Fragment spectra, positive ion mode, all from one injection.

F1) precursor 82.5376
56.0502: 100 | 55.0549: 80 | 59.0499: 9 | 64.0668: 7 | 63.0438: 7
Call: Unknown. Retention 12.5 min.

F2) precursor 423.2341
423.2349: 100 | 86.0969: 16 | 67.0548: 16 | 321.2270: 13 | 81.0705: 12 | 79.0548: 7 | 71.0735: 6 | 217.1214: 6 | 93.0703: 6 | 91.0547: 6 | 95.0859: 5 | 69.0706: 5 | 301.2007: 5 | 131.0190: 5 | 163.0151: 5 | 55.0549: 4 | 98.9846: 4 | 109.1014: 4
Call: Low-mass fragments fit 109.1014 C8H13+, 95.0859 C7H11+, 93.0703 C7H9+, 91.0547 C7H7+, 86.0969 C5H12N+, 81.0705 C6H9+, 79.0548 C6H7+, 69.0706 C5H9+, 67.0548 C5H7+, 55.0549 C4H7+. Retention 12.1 min.

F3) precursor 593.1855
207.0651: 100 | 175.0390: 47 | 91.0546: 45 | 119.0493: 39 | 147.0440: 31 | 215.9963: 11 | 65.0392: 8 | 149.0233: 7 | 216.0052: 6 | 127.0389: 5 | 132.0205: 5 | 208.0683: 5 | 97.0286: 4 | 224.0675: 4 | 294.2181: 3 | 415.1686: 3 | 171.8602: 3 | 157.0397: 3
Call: Likely Disinapoyl Hexoside, COc1cc(C=CC(=O)OC2OC(CO)C(O)C(O)C2OC(=O)C=Cc2cc(OC)c(O)c(OC)c2)cc(OC)c1O or a close isomer (C28H32O14, [M+H]+). Estimated probability 0.80. Retention 7.8 min.
Ranked candidates for C28H32O14 [M+H]+: 0.30 Disinapoyl Hexoside, COc1cc(C=CC(=O)OC2OC(CO)C(O)C(O)C2OC(=O)C=Cc2cc(OC)c(O)c(OC)c2)cc(OC)c1O; 0.09 COc1cc(C=CC(=O)OC2OC(CO)C(O)C(OC(=O)C=Cc3cc(OC)c(O)c(OC)c3)C2O)cc(OC)c1O; 0.07 COc1cc(C=CC(=O)OCC2OC(OC(=O)C=Cc3cc(OC)c(O)c(OC)c3)C(O)C(O)C2O)cc(OC)c1O; 0.03 COc1cc(C=CC(=O)C(O)(C(=O)C=Cc2cc(OC)c(O)c(OC)c2)C(O)C(O)C(O)C(O)C=O)cc(OC)c1O; 0.51 not listed
Peak formulas, by exact mass: 207.0651 C11H11O4+; 175.0390 C10H7O3+; 149.0233 C8H5O3+; 147.0440 C9H7O2+; 127.0389 C6H7O3+; 119.0493 C8H7O+; 91.0546 C7H7+; 65.0392 C5H5+

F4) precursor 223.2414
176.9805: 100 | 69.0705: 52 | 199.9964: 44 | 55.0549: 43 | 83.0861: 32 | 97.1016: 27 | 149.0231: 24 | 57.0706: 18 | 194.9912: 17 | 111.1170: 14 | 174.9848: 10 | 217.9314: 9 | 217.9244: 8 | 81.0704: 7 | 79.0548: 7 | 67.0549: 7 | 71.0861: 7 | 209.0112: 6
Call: The ion is C16H31+. Estimated probability 0.95. Retention 12.6 min.
Peak formulas, by exact mass: 111.1170 C8H15+ (loss of C8H16); 97.1016 C7H13+ (loss of C9H18); 83.0861 C6H11+ (loss of C10H20); 81.0704 C6H9+ (loss of C10H22); 71.0861 C5H11+ (loss of C11H20); 69.0705 C5H9+ (loss of C11H22); 67.0549 C5H7+ (loss of C11H24); 57.0706 C4H9+ (loss of C12H22); 55.0549 C4H7+ (loss of C12H24)

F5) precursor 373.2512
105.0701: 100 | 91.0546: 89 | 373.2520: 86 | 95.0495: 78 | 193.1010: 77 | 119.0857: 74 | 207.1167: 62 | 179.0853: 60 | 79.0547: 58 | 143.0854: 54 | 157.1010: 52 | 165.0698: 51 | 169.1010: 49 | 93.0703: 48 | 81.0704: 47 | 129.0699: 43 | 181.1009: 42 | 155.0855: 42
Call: Ranked ion formulas (unconfirmed): C27H33O+, score 0.81; C19H37N2O3S+, score 0.09. If C27H33O+: assigned ions: 207.1167 C16H15+, 193.1010 C15H13+, 181.1009 C14H13+, 179.0853 C14H11+, 169.1010 C13H13+, 165.0698 C13H9+, 157.1010 C12H13+, 155.0855 C12H11+, 143.0854 C11H11+, 129.0699 C10H9+, 119.0857 C9H11+, 105.0701 C8H9+, 95.0495 C6H7O+, 93.0703 C7H9+, 91.0546 C7H7+, 81.0704 C6H9+, 79.0547 C6H7+. Retention 13.8 min.

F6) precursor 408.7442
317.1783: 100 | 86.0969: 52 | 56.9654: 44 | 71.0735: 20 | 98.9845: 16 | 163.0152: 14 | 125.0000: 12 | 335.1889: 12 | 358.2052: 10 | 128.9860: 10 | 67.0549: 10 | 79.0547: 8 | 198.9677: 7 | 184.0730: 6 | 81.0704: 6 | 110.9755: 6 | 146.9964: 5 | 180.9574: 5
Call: Low-mass fragments fit 86.0969 C5H12N+, 81.0704 C6H9+, 79.0547 C6H7+, 67.0549 C5H7+. Retention 11.5 min.

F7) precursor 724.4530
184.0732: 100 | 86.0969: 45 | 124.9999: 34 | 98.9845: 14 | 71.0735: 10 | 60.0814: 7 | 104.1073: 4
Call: Ranked ion formulas (unconfirmed): C39H67NO9P+, score 0.52. If right, neutral C39H66NO9P, [M+H]+. If C39H67NO9P+: fragments: 184.0732 C5H15NO4P+, 124.9999 C2H6O4P+, 104.1073 C5H14NO+, 98.9845 H4O4P+, 86.0969 C5H12N+, 60.0814 C3H10N+. Retention 13.5 min.

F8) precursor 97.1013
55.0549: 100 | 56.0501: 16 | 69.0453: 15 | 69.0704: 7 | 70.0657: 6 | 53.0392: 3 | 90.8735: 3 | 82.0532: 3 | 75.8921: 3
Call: Precursor loses C3H6 to 55.0549. Low-mass fragments fit 69.0704 C5H9+, 55.0549 C4H7+. Retention 11.6 min.

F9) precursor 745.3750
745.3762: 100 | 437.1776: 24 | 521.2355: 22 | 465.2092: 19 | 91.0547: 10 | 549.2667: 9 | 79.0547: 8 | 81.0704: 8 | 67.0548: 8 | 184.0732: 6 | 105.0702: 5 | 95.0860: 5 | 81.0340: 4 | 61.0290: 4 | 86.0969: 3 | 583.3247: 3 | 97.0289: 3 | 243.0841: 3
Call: Precursor loses C6H10O5 to 583.3247. Low-mass fragments fit 105.0702 C8H9+, 97.0289 C5H5O2+, 95.0860 C7H11+, 91.0547 C7H7+, 86.0969 C5H12N+, 81.0704 C6H9+, 81.0340 C5H5O+, 79.0547 C6H7+, 67.0548 C5H7+, 61.0290 C2H5O2+. Retention 13.2 min.

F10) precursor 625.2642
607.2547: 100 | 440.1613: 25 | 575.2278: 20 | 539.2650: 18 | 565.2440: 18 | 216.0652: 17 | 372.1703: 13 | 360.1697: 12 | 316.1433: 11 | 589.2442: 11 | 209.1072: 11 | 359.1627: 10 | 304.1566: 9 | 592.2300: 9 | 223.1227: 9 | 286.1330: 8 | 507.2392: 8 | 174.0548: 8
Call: C35H37N4O7+; most likely C35H36N4O7 as [M+H]+. No structure assigned. Likely class: Tetrapyrroles and derivatives. Estimated probability 0.81. Retention 11.1 min.
Peak formulas, by exact mass: 607.2547 C35H35N4O6+ (loss of H2O); 589.2442 C35H33N4O5+ (loss of 2 H2O); 565.2440 C33H33N4O5+ (loss of C2H4O2); 539.2650 C32H35N4O4+ (loss of C3H2O3); 440.1613 C26H22N3O4+ (loss of C9H15NO3); 372.1703 C23H22N3O2+; 360.1697 C19H24N2O5+•; 359.1627 C19H23N2O5+; 316.1433 C17H20N2O4+•; 304.1566 C17H22NO4+; 223.1227 C15H15N2+; 209.1072 C14H13N2+; 174.0548 C10H8NO2+

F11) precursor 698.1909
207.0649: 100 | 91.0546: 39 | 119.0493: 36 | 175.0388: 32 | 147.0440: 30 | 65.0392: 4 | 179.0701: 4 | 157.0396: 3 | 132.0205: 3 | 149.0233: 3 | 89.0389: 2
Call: C30H36NO18+; most likely C30H32O18 as [M+NH4]+. No structure assigned. Estimated probability 0.72. Retention 7.5 min.
Peak formulas, by exact mass: 207.0649 C11H11O4+; 175.0388 C10H7O3+; 147.0440 C9H7O2+; 119.0493 C8H7O+; 91.0546 C7H7+; 65.0392 C5H5+

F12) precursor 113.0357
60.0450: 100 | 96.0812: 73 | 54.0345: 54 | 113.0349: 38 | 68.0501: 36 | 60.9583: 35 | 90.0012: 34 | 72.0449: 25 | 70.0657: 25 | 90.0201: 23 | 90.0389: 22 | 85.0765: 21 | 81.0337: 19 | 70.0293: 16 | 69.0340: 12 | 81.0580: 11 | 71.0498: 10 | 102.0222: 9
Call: C4H5N2O2+; most likely C4H4N2O2 as [M+H]+. No structure assigned. Much of the strong signal is not assigned to this ion. Retention 8.0 min.

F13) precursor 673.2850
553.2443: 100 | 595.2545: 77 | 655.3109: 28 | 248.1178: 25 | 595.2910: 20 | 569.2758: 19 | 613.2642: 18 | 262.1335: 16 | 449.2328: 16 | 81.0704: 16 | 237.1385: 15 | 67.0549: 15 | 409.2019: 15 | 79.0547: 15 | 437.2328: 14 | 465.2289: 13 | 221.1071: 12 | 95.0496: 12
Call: C35H45O13+; most likely C35H44O13 as [M+H]+. No structure assigned. Estimated probability 0.72. Retention 13.6 min.
Ranked candidates for C35H44O13 [M+H]+: 0.21 CC(=O)OC1CC2(O)C(OC(=O)c3ccccc3)C3C4(OC(C)=O)COC4CC(OC(C)=O)C3(C)C(O)C(OC(C)=O)C(=C1C)C2(C)C; 0.04 CC(=O)OC1CC2(O)C(OC(=O)c3ccccc3)C3C4(OC(C)=O)COC4CC(OC(C)=O)C3(C)C(OC(C)=O)C(O)C(=C1C)C2(C)C; 0.75 not listed
Peak formulas, by exact mass: 613.2642 C33H41O11+ (loss of C2H4O2); 595.2910 C34H43O9+ (loss of CH2O4); 595.2545 C33H39O10+ (loss of C2H6O3); 569.2758 C32H41O9+ (loss of C3H4O4); 553.2443 C31H37O9+ (loss of C4H8O4); 465.2289 C28H33O6+; 449.2328 C28H33O5+; 437.2328 C27H33O5+; 409.2019 C25H29O5+; 95.0496 C6H7O+; 81.0704 C6H9+; 79.0547 C6H7+; 67.0549 C5H7+

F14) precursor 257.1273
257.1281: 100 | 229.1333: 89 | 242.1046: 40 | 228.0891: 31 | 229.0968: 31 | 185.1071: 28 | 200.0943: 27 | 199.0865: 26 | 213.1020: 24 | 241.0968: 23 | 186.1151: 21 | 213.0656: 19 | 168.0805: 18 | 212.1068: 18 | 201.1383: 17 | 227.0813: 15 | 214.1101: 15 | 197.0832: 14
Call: Ion formula probably C15H17N2O2+. Estimated probability 0.83. Retention 8.9 min.
Peak formulas, by exact mass: 257.1281 precursor; 242.1046 C14H14N2O2+•; 241.0968 C14H13N2O2+ (loss of CH4); 229.1333 C14H17N2O+ (loss of CO); 228.0891 C13H12N2O2+•; 227.0813 C13H11N2O2+ (loss of C2H6); 214.1101 C13H14N2O+•; 213.1020 C13H13N2O+ (loss of C2H4O); 213.0656 C12H9N2O2+ (loss of C3H8); 212.1068 C14H14NO+ (loss of CH3NO); 201.1383 C13H17N2+ (loss of C2O2); 200.0943 C12H12N2O+•; 199.0865 C12H11N2O+ (loss of C3H6O); 197.0832 C13H11NO+•; 186.1151 C12H14N2+•; 185.1071 C12H13N2+ (loss of C3H4O2); 168.0805 C12H10N+ (loss of C3H7NO2)

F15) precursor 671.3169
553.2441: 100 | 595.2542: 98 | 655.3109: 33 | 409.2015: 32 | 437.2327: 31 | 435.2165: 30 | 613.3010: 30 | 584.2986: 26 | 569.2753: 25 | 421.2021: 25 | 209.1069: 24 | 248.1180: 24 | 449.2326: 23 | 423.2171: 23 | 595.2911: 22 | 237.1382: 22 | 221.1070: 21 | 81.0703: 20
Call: Low-mass fragments fit 81.0703 C6H9+. Retention 13.5 min.

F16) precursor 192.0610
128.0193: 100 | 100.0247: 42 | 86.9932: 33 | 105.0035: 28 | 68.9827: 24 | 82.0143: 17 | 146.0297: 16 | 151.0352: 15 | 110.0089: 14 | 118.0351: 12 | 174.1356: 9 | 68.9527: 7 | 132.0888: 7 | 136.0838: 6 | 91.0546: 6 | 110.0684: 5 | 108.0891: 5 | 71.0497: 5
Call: Low-mass fragments fit 91.0546 C7H7+. Retention 9.4 min.

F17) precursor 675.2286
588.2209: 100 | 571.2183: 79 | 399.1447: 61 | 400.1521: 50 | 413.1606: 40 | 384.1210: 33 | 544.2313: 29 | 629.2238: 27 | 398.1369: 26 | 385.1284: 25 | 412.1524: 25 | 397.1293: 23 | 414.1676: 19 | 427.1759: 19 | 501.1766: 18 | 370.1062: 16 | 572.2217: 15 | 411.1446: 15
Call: Ranked ion formulas (unconfirmed): C33H39O15+, score 0.80. If right, neutral C33H38O15, [M+H]+. If C33H39O15+: fragment formulas: 629.2238 C32H37O13+, 571.2183 C30H35O11+, 501.1766 C26H29O10+, 427.1759 C24H27O7+, 413.1606 C23H25O7+, 411.1446 C23H23O7+, 399.1447 C22H23O7+, 397.1293 C22H21O7+, 385.1284 C21H21O7+. Retention 14.2 min.

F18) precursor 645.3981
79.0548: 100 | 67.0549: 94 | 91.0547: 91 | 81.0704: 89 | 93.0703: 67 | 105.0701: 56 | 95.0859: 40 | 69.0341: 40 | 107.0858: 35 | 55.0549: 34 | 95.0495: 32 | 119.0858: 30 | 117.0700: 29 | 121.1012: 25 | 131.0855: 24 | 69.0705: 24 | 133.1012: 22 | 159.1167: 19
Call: Ranked ion formulas (unconfirmed): C37H57O9+, score 0.74. If right, neutral C37H56O9, [M+H]+. If C37H57O9+: main product ions: 159.1167 C12H15+, 133.1012 C10H13+, 131.0855 C10H11+, 121.1012 C9H13+, 119.0858 C9H11+, 117.0700 C9H9+, 107.0858 C8H11+, 105.0701 C8H9+, 95.0859 C7H11+, 95.0495 C6H7O+, 93.0703 C7H9+, 91.0547 C7H7+, 81.0704 C6H9+, 79.0548 C6H7+, 69.0705 C5H9+, 69.0341 C4H5O+, 67.0549 C5H7+, 55.0549 C4H7+. Retention 14.2 min.

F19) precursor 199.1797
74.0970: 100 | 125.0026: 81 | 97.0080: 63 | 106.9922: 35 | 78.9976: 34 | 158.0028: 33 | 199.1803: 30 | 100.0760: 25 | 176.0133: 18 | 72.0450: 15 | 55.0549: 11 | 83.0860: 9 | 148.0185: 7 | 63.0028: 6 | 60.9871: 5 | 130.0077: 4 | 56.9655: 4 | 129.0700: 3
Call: C11H23N2O+; most likely C11H22N2O as [M+H]+. No structure assigned. Much of the strong signal is not assigned to this ion. Retention 9.0 min.

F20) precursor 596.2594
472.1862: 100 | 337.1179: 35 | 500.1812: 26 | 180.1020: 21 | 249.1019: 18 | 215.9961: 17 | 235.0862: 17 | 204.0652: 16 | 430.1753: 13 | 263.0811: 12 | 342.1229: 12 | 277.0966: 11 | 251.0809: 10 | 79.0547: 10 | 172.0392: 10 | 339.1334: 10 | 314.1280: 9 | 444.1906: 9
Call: Low-mass fragments fit 79.0547 C6H7+. Retention 12.7 min.

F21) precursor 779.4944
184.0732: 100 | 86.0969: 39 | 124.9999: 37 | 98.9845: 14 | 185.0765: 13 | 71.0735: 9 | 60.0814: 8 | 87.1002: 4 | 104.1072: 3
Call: Low-mass fragments fit 86.0969 C5H12N+, 60.0814 C3H10N+. Retention 14.2 min.

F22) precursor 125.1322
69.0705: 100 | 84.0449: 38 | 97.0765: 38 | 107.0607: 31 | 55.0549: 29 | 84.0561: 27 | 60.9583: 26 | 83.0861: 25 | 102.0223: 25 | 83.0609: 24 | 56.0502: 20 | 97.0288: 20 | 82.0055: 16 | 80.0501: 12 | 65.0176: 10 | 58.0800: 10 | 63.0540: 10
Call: The ion is C9H17+. Retention 12.0 min.

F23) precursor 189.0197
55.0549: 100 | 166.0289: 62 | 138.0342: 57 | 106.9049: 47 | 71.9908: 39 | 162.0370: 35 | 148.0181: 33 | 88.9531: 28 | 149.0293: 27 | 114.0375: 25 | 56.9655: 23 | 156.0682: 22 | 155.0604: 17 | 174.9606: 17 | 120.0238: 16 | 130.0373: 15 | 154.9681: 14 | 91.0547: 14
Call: No annotation. Retention 7.8 min.

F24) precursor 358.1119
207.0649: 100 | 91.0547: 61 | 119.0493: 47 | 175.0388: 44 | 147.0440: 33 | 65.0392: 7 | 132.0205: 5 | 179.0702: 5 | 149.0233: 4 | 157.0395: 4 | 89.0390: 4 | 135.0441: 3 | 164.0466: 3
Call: Likely Sinapoyl malate, COc1cc(C=CC(=O)OC(CC(=O)O)C(=O)O)cc(OC)c1O or a close isomer (C15H16O9, [M+NH4]+). Estimated probability 0.89. Retention 7.5 min.
Ranked candidates: 0.36 Sinapoyl malate, COc1cc(C=CC(=O)OC(CC(=O)O)C(=O)O)cc(OC)c1O as [M+NH4]+; 0.04 COc1cc(C=CC(=O)OCCOCCO[N+](=O)[O-])cc(OC)c1O as [M+H]+ (in silico); 0.60 not listed
Peak formulas, by exact mass: 207.0649 C11H11O4+ (loss of C4H9NO5); 179.0702 C10H11O3+ (loss of C5H9NO6); 175.0388 C10H7O3+ (loss of C5H13NO6); 149.0233 C8H5O3+; 147.0440 C9H7O2+; 119.0493 C8H7O+; 91.0547 C7H7+; 65.0392 C5H5+

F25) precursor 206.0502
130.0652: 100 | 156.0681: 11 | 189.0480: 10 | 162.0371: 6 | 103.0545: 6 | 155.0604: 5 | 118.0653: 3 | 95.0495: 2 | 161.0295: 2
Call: Low-mass fragments fit 130.0652 C9H8N+, 103.0545 C8H7+. Retention 7.4 min.

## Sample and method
Organism: Arabidopsis thaliana
Instrument: Q Exactive
Genotype: sulfotransferase 2a mutant
Setting: ambient light
Material: leaves
Time: 0 h after wounding
Method: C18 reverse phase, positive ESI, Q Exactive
Treatment: wounding
Extract: methanol-water (1:1)
Data set: Athaliana WT mutant 0-6h positive mode
